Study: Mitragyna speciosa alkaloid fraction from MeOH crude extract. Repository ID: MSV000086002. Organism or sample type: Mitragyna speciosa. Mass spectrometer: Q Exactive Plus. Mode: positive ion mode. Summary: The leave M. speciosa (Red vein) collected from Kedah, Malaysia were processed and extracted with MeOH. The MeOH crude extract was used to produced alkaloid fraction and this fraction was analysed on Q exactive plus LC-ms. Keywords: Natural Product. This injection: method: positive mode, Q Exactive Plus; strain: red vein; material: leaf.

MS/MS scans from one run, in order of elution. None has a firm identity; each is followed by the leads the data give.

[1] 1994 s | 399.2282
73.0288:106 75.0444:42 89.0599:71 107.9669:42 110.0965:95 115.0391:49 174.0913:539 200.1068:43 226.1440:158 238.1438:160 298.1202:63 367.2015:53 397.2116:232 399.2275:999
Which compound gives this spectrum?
[M+H]+ of C23H30N2O4; best candidate, uncertain: Mitragynine, CCC1CN2CCc3c([nH]c4cccc(OC)c34)C2CC1C(=COC)C(=O)OC. Estimated probability 0.61.
Ranked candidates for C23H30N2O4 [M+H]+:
- Mitragynine, CCC1CN2CCc3c([nH]c4cccc(OC)c34)C2CC1C(=COC)C(=O)OC 0.61
- CCC1(C=C(OC)C(=O)OC)CCCN2CCc3c([nH]c4ccc(OC)cc34)C21 0.06
- CCC1CN2CCC3(O)C(=Nc4cccc(C)c43)C2CC1C(=COC)C(=O)OC 0.05
- CCC1CN2CCc3c([nH]c4cccc(OC)c34)C2CC1C(=CCO)C(=O)OC 0.04
- CCC1CN2CCc3c([nH]c4cccc(OC)c34)C2CC1C(=COC)C(=O)CO 0.03
- other 0.21
Fragment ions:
- 73.0288: C3H5O2+
- 75.0444: C3H7O2+
- 110.0965: C7H12N+
- 115.0391: C5H7O3+
- 174.0913: C11H12NO+
- 200.1068: C13H14NO+
- 226.1440: C12H20NO3+
- 238.1438: C13H20NO3+
- 298.1202: C18H18O4+•
- 367.2015: C22H27N2O3+ loss of CH4O
- 399.2275: precursor

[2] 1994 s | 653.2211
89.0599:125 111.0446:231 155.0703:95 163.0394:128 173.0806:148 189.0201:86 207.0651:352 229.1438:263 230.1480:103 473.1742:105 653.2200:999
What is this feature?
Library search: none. No confident formula. Small ions: 111.0446 C6H7O2+, 89.0599 C4H9O2+.

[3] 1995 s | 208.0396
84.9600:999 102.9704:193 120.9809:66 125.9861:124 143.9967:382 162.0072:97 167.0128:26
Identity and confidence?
Reads as calcium adduct ion (CaC7H10N3O2+). Estimated probability 0.80.

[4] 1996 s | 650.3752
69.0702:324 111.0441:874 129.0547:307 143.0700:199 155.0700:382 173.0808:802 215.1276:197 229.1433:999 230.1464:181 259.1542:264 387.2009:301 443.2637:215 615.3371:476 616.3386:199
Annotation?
Best ion formula, uncertain: C31H56NO13+. Estimated probability 0.60.
Fragment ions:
- 69.0702: C5H9+
- 111.0441: C6H7O2+
- 129.0547: C6H9O3+
- 143.0700: C7H11O3+
- 155.0700: C8H11O3+
- 173.0808: C8H13O4+
- 215.1276: C11H19O4+
- 229.1433: C12H21O4+
- 259.1542: C13H23O5+
- 387.2009: C19H31O8+
- 443.2637: C23H39O8+
- 615.3371: C31H51O12+ loss of H2O + NH3

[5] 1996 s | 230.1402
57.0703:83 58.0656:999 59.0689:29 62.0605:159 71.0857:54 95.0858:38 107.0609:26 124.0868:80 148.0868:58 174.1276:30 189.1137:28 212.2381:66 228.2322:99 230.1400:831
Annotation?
Best ion formula, uncertain: C12H16N5+. Estimated probability 0.64.
Ranked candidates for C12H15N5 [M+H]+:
- Cc1cc(C)nc(Nc2nc(C)cc(C)n2)n1 0.12
- Cc1cc(Nc2cc(C)nc(C)n2)nc(C)n1 0.12
- Cc1cc(Nc2nc(C)cc(C)n2)nc(C)n1 (in silico) 0.04
- other 0.72
Fragment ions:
- 57.0703: C4H9+
- 58.0656: C3H8N+
- 71.0857: C5H11+
- 124.0868: C6H10N3+
- 148.0868: C8H10N3+ loss of C4H6N2
- 230.1400: precursor

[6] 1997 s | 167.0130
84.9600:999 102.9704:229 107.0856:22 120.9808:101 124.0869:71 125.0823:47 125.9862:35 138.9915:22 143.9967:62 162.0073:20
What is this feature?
Likely inorganic or metal-containing ion. Estimated probability 0.80.

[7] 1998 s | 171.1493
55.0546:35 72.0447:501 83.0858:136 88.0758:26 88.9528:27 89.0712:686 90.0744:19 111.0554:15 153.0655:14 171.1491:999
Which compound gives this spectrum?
Likely formula C9H18N2O ([M+H]+, ion C9H19N2O+). Estimated probability 0.90.
Ranked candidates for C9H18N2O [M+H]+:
- 3-Cyclohexyl-1,1-dimethylurea, CN(C)C(=O)NC1CCCCC1 0.14
- other 0.86
Fragment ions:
- 55.0546: C4H7+
- 72.0447: C3H6NO+ loss of C6H13N
- 83.0858: C6H11+ loss of C3H8N2O
- 89.0712: C3H9N2O+ loss of C6H10
- 171.1491: precursor

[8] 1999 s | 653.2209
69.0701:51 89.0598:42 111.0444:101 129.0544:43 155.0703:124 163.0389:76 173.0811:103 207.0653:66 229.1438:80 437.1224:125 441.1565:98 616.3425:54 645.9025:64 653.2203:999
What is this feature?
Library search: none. No confident formula. Small ions: 111.0444 C6H7O2+, 89.0598 C4H9O2+, 69.0701 C5H9+.

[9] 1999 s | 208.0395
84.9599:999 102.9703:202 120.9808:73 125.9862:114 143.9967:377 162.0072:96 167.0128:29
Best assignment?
Reads as calcium adduct ion (CaC7H10N3O2+). Estimated probability 0.80.

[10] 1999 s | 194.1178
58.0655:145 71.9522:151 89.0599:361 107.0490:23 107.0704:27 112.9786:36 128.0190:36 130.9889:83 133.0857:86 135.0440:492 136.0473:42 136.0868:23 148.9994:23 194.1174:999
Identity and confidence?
Ion formula C11H16NO2+; adduct and structure open. This scan alone may not settle the call. Estimated probability 0.98.
Ranked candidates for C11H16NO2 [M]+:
- (4-carboxyphenyl)methyl-trimethylazanium, C[N+](C)(C)Cc1ccc(C(=O)O)cc1 0.37
- other 0.63
Fragment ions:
- 58.0655: C3H8N+
- 107.0490: C7H7O+ loss of C4H9NO
- 135.0440: C8H7O2+ loss of C3H9N
- 194.1174: precursor

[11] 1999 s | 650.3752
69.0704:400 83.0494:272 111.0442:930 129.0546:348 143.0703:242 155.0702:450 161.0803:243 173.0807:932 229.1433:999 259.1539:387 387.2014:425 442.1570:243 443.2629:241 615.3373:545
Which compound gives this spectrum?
Best ion formula, uncertain: C31H56NO13+. Estimated probability 0.60.
Fragment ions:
- 69.0704: C5H9+
- 83.0494: C5H7O+
- 111.0442: C6H7O2+
- 129.0546: C6H9O3+
- 143.0703: C7H11O3+
- 155.0702: C8H11O3+
- 161.0803: C7H13O4+
- 173.0807: C8H13O4+
- 229.1433: C12H21O4+
- 259.1539: C13H23O5+
- 387.2014: C19H31O8+
- 442.1570: C16H28NO13+
- 443.2629: C23H39O8+
- 615.3373: C31H51O12+ loss of H2O + NH3

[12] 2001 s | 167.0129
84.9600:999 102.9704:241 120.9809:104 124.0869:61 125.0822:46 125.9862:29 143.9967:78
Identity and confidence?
Likely inorganic or metal-containing ion. Estimated probability 0.80.

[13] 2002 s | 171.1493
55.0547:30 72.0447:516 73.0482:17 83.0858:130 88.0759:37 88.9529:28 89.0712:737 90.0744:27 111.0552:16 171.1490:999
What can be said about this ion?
Likely formula C9H18N2O ([M+H]+, ion C9H19N2O+). Estimated probability 0.89.
Ranked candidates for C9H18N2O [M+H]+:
- 3-Cyclohexyl-1,1-dimethylurea, CN(C)C(=O)NC1CCCCC1 0.14
- other 0.86
Fragment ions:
- 55.0547: C4H7+
- 72.0447: C3H6NO+ loss of C6H13N
- 83.0858: C6H11+ loss of C3H8N2O
- 88.0759: C4H10NO+ loss of C5H9N
- 89.0712: C3H9N2O+ loss of C6H10
- 171.1490: precursor

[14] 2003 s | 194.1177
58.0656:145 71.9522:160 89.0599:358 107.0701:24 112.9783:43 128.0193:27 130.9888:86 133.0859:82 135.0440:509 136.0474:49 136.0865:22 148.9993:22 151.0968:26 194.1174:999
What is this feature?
Ion formula C11H16NO2+; adduct and structure open. This scan alone may not settle the call. Estimated probability 0.98.
Ranked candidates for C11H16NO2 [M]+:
- (4-carboxyphenyl)methyl-trimethylazanium, C[N+](C)(C)Cc1ccc(C(=O)O)cc1 0.37
- other 0.63
Fragment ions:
- 58.0656: C3H8N+
- 135.0440: C8H7O2+ loss of C3H9N
- 194.1174: precursor

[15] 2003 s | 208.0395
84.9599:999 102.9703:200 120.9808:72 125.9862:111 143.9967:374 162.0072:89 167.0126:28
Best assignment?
Reads as calcium adduct ion (CaC7H10N3O2+). Estimated probability 0.80.

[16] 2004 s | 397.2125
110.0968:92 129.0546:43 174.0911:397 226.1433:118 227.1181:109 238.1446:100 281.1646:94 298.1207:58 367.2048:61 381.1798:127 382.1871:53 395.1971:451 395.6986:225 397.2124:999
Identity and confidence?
Likely formula C23H28N2O4 ([M+H]+, ion C23H29N2O4+). Estimated probability 0.95.
Ranked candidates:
- Paynantheine, C=CC1CN2CCc3c([nH]c4cccc(OC)c34)C2CC1C(=COC)C(=O)OC as [M+H]+ 0.08
- 7-Hydroxymitragynine, CCC1CN2CCC3(O)C(=Nc4cccc(OC)c43)C2CC1C(=COC)C(=O)OC as [M+H-H2O]+ 0.08
- other 0.84
Fragment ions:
- 110.0968: C7H12N+
- 129.0546: C6H9O3+
- 174.0911: C11H12NO+
- 226.1433: C12H20NO3+
- 227.1181: C14H15N2O+
- 238.1446: C13H20NO3+
- 281.1646: C18H21N2O+
- 298.1207: C18H18O4+•
- 381.1798: C22H25N2O4+ loss of CH4
- 382.1871: C22H26N2O4+•
- 397.2124: precursor

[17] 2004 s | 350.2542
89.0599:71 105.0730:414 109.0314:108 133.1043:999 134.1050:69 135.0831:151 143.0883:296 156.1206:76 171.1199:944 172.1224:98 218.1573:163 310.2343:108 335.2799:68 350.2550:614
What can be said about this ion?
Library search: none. No confident formula. Small ions: 89.0599 C4H9O2+.

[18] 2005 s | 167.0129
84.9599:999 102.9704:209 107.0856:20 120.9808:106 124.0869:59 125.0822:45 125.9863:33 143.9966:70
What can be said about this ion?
Likely inorganic or metal-containing ion. Estimated probability 0.80.

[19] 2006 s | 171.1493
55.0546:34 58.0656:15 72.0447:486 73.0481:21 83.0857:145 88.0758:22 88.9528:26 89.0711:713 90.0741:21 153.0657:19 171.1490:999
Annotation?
Likely formula C9H18N2O ([M+H]+, ion C9H19N2O+). Estimated probability 0.90.
Ranked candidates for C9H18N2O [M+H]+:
- 3-Cyclohexyl-1,1-dimethylurea, CN(C)C(=O)NC1CCCCC1 0.14
- other 0.86
Fragment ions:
- 55.0546: C4H7+
- 72.0447: C3H6NO+ loss of C6H13N
- 83.0857: C6H11+ loss of C3H8N2O
- 89.0711: C3H9N2O+ loss of C6H10
- 171.1490: precursor

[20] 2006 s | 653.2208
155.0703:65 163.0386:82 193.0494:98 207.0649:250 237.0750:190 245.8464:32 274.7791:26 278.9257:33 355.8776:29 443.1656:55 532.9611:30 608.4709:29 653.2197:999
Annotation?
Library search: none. Candidate ion formulas, none certain: C34H37O13+ (66% of fragment height).

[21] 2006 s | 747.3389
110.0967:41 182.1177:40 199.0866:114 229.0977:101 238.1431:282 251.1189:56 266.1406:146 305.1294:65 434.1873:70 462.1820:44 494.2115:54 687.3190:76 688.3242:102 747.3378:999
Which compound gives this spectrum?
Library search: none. No confident formula. Mass differences fit C2H4O2 to 687.3190. Small ions: 110.0967 C7H12N+.

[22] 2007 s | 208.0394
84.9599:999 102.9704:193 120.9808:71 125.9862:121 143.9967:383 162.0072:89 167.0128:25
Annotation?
Reads as calcium adduct ion (CaC7H10N3O2+). Estimated probability 0.80.

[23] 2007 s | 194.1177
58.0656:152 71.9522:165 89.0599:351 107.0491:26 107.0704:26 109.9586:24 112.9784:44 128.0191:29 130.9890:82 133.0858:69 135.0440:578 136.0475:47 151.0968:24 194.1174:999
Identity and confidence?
Best ion formula, uncertain: C11H16NO2+. The call may need more than this one scan. Estimated probability 0.76.
Fragment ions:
- 58.0656: C3H8N+
- 107.0491: C7H7O+ loss of C4H9NO
- 135.0440: C8H7O2+ loss of C3H9N
- 194.1174: precursor

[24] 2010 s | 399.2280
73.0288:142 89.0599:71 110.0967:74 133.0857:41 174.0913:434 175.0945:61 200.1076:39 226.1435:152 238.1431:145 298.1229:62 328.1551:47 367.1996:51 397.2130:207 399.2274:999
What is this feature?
[M+H]+ of C23H30N2O4; best candidate, uncertain: Mitragynine, CCC1CN2CCc3c([nH]c4cccc(OC)c34)C2CC1C(=COC)C(=O)OC. Estimated probability 0.61.
Ranked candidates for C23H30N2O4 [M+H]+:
- Mitragynine, CCC1CN2CCc3c([nH]c4cccc(OC)c34)C2CC1C(=COC)C(=O)OC 0.61
- CCC1(C=C(OC)C(=O)OC)CCCN2CCc3c([nH]c4ccc(OC)cc34)C21 0.06
- CCC1CN2CCC3(O)C(=Nc4cccc(C)c43)C2CC1C(=COC)C(=O)OC 0.05
- CCC1CN2CCc3c([nH]c4cccc(OC)c34)C2CC1C(=CCO)C(=O)OC 0.04
- CCC1CN2CCc3c([nH]c4cccc(OC)c34)C2CC1C(=COC)C(=O)CO 0.03
- other 0.21
Fragment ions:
- 73.0288: C3H5O2+
- 110.0967: C7H12N+
- 174.0913: C11H12NO+
- 200.1076: C13H14NO+
- 226.1435: C12H20NO3+
- 238.1431: C13H20NO3+
- 328.1551: C19H22NO4+ loss of C4H9N
- 367.1996: C22H27N2O3+ loss of CH4O
- 399.2274: precursor

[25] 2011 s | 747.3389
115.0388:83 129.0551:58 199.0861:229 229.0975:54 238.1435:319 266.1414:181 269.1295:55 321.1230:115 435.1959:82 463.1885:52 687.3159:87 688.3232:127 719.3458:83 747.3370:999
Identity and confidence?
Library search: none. No confident formula. Mass differences fit CO to 719.3458, C2H4O2 to 687.3159. Small ions: 129.0551 C6H9O3+, 115.0388 C5H7O3+.

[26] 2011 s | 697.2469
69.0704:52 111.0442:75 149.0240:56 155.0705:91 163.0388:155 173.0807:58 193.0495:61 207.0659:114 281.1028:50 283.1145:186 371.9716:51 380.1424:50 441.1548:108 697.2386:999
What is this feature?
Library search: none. Candidate ion formulas, none certain: C31H41N2O16+ (90% of fragment height). Small ions: 155.0705 C8H11O3+, 69.0704 C5H9+.

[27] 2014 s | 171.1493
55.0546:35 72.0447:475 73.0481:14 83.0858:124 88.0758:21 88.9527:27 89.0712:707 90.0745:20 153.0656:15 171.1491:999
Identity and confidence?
Likely formula C9H18N2O ([M+H]+, ion C9H19N2O+). Estimated probability 0.90.
Ranked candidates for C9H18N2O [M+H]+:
- 3-Cyclohexyl-1,1-dimethylurea, CN(C)C(=O)NC1CCCCC1 0.14
- other 0.86
Fragment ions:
- 55.0546: C4H7+
- 72.0447: C3H6NO+ loss of C6H13N
- 83.0858: C6H11+ loss of C3H8N2O
- 89.0712: C3H9N2O+ loss of C6H10
- 171.1491: precursor

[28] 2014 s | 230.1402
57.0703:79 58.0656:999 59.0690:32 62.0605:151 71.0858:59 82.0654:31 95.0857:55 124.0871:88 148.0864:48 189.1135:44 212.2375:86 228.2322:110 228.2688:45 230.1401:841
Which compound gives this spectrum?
Best ion formula, uncertain: C12H16N5+. Estimated probability 0.64.
Ranked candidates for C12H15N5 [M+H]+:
- Cc1cc(C)nc(Nc2nc(C)cc(C)n2)n1 0.12
- Cc1cc(Nc2cc(C)nc(C)n2)nc(C)n1 0.12
- Cc1cc(Nc2nc(C)cc(C)n2)nc(C)n1 (in silico) 0.04
- other 0.72
Fragment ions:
- 57.0703: C4H9+
- 58.0656: C3H8N+
- 71.0858: C5H11+
- 95.0857: C7H11+
- 124.0871: C6H10N3+
- 148.0864: C8H10N3+ loss of C4H6N2
- 189.1135: C10H13N4+ loss of C2H3N
- 230.1401: precursor

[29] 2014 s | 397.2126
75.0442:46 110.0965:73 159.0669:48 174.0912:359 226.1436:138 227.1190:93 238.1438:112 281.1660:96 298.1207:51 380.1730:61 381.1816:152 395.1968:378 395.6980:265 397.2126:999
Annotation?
Likely formula C23H28N2O4 ([M+H]+, ion C23H29N2O4+). Estimated probability 0.96.
Ranked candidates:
- Paynantheine, C=CC1CN2CCc3c([nH]c4cccc(OC)c34)C2CC1C(=COC)C(=O)OC as [M+H]+ 0.08
- 7-Hydroxymitragynine, CCC1CN2CCC3(O)C(=Nc4cccc(OC)c43)C2CC1C(=COC)C(=O)OC as [M+H-H2O]+ 0.08
- other 0.84
Fragment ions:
- 75.0442: C3H7O2+
- 110.0965: C7H12N+
- 174.0912: C11H12NO+
- 226.1436: C12H20NO3+
- 227.1190: C14H15N2O+
- 238.1438: C13H20NO3+
- 281.1660: C18H21N2O+
- 298.1207: C18H18O4+•
- 381.1816: C22H25N2O4+ loss of CH4
- 397.2126: precursor
